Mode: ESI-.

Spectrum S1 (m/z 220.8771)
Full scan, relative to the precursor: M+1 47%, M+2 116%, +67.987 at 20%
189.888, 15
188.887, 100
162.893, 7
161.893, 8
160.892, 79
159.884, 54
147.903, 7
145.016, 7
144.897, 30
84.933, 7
Likely inorganic or metal-containing ion. Confidence 0.80. Observed at 24.4 min. CE 21.5.

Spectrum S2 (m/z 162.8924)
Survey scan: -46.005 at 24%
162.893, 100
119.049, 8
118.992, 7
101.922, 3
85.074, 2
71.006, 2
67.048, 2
Likely inorganic or metal-containing ion. This scan alone may not settle the call. Confidence 0.78. Observed at 24.4 min. CE 21.5.

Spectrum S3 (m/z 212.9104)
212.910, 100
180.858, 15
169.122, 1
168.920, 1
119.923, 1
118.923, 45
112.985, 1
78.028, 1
Likely inorganic or metal-containing ion. Confidence 0.80. Observed at 24.4 min. CE 21.5.

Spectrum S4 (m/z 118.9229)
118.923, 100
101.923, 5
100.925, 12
Likely inorganic or metal-containing ion. This scan alone may not settle the call. Confidence 0.78. The spectrum may be mixed. Observed at 24.4 min. CE 21.5.

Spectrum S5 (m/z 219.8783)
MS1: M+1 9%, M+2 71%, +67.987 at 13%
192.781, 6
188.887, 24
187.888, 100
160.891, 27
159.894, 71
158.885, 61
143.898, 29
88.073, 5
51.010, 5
Likely inorganic or metal-containing ion. Confidence 0.80. Observed at 24.4 min. CE 21.5.

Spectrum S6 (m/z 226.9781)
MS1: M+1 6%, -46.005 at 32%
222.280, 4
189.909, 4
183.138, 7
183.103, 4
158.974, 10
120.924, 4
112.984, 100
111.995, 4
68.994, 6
Likely inorganic or metal-containing ion. This scan alone may not settle the call. Confidence 0.78. Observed at 24.4 min. CE 21.5.

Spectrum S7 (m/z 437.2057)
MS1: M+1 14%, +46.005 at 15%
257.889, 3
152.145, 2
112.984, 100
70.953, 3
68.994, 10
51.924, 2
Tentative composition C23H30N2NaO5-. This ion alone may not settle the call. Observed at 24.4 min. CE 21.5.

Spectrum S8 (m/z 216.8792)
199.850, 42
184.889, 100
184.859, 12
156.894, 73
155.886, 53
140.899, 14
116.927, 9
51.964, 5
Likely inorganic or metal-containing ion. Confidence 0.80. The spectrum may be mixed. Observed at 24.4 min. CE 21.5.

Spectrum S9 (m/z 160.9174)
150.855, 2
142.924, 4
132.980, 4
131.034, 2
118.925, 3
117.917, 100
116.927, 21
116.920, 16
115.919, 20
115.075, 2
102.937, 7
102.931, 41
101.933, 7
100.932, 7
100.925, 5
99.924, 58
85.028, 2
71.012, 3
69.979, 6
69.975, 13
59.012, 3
Likely inorganic or metal-containing ion. Confidence 0.80. The spectrum may be mixed. Observed at 24.4 min. CE 21.5.

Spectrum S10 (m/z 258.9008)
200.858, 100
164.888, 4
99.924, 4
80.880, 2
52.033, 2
Likely inorganic or metal-containing ion. This scan alone may not settle the call. Confidence 0.78. Observed at 24.4 min. CE 21.5.

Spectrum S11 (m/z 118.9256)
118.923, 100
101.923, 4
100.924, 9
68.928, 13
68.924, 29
Likely inorganic or metal-containing ion. Confidence 0.80. The spectrum may be mixed. Observed at 24.4 min. CE 21.5.

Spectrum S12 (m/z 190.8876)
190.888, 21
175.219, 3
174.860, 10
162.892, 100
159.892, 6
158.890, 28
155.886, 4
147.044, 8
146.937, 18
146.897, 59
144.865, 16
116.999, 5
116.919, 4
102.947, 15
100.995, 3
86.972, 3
Likely inorganic or metal-containing ion. Confidence 0.80. The spectrum may be mixed. Observed at 24.4 min. CE 21.5.

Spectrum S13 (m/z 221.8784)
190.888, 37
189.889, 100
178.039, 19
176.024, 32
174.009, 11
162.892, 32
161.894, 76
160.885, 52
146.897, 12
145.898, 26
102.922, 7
Likely inorganic or metal-containing ion. Confidence 0.80. Observed at 24.4 min. CE 21.5.

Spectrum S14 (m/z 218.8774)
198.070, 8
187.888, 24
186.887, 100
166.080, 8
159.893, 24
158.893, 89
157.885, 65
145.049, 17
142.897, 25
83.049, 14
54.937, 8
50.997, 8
Likely inorganic or metal-containing ion. Confidence 0.80. The spectrum may be mixed. Observed at 24.4 min. CE 21.5.

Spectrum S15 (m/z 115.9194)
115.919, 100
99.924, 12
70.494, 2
Likely inorganic or metal-containing ion. This scan alone may not settle the call. Confidence 0.78. Observed at 24.4 min. CE 21.5.

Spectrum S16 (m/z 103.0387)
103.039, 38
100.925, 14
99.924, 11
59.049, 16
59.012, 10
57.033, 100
Mass differences fit CO2 to 59.049, CH2O2 to 57.033. Observed at 24.4 min. CE 21.5.

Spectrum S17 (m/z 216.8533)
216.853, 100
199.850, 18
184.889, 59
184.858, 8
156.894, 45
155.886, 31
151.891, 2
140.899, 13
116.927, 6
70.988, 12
Likely inorganic or metal-containing ion. Confidence 0.80. The spectrum may be mixed. Observed at 24.4 min. CE 21.5.

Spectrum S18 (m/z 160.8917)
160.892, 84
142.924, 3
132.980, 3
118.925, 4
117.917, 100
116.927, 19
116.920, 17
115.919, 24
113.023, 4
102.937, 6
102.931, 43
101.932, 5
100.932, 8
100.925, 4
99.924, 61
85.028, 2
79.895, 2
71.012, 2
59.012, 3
Likely inorganic or metal-containing ion. Confidence 0.80. The spectrum may be mixed. Observed at 24.4 min. CE 21.5.

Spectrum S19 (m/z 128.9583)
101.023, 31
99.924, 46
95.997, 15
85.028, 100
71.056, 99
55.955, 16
Likely inorganic or metal-containing ion. This scan alone may not settle the call. Confidence 0.78. The spectrum may be mixed. Observed at 24.4 min. CE 21.5.

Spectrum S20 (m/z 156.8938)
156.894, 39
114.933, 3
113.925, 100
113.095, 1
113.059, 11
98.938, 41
Likely inorganic or metal-containing ion. Confidence 0.80. The spectrum may be mixed. Observed at 24.4 min. CE 21.5.

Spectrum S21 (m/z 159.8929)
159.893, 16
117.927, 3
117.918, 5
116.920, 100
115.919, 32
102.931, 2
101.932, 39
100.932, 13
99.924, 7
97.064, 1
Likely inorganic or metal-containing ion. Confidence 0.80. The spectrum may be mixed. Observed at 24.4 min. CE 21.5.

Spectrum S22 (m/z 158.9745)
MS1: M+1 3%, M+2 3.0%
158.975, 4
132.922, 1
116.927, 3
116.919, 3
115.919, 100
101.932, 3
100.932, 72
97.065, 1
Likely inorganic or metal-containing ion. Confidence 0.80. Observed at 24.4 min. CE 21.5.

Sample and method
Species: Solanum lycopersicum
Instrument: Thermo Q Exactive Plus Orbitrap
Treatment: control (no waterlogging)
Strain: Moneymaker
Method: C30 reversed phase, negative mode
Material: roots
Extract: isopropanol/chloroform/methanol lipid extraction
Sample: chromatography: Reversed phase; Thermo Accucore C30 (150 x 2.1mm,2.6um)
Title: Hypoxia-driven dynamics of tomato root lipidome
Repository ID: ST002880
